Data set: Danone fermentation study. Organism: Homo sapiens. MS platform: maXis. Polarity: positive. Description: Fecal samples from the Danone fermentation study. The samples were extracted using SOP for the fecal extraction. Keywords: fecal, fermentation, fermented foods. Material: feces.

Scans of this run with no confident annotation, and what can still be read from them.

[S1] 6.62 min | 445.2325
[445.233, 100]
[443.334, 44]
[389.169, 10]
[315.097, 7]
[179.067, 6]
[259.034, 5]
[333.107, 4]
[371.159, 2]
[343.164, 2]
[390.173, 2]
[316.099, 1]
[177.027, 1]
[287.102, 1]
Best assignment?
Ion formula probably C20H39NaO7P+.

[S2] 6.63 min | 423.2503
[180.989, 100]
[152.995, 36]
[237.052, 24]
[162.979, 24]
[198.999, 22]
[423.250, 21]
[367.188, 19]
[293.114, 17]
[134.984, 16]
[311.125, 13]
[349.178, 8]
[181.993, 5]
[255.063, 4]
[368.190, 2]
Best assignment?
[M+H]+ of C20H39O7P, probably dibutyl 2-dibutoxyphosphorylbutanedioate, CCCCOC(=O)CC(C(=O)OCCCC)P(=O)(OCCCC)OCCCC.
Peak formulas, by exact mass: 134.984 C3H4O4P+; 152.995 C3H6O5P+; 162.979 C4H4O5P+; 180.989 C4H6O6P+; 198.999 C4H8O7P+; 237.052 C8H14O6P+; 255.063 C8H16O7P+; 293.114 C12H22O6P+; 311.125 C12H24O7P+; 349.178 C16H30O6P+ loss of C4H10O; 367.188 C16H32O7P+ loss of C4H8; 423.250 precursor
Candidates for C20H39O7P [M+H]+, with the chance of each: 0.76 dibutyl 2-dibutoxyphosphorylbutanedioate, CCCCOC(=O)CC(C(=O)OCCCC)P(=O)(OCCCC)OCCCC; 0.24 something else

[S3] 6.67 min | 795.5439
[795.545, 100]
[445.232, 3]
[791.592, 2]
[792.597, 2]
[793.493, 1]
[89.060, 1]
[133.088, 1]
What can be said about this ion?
Ion formula probably C39H80NaO14+. This ion alone may not settle the call.
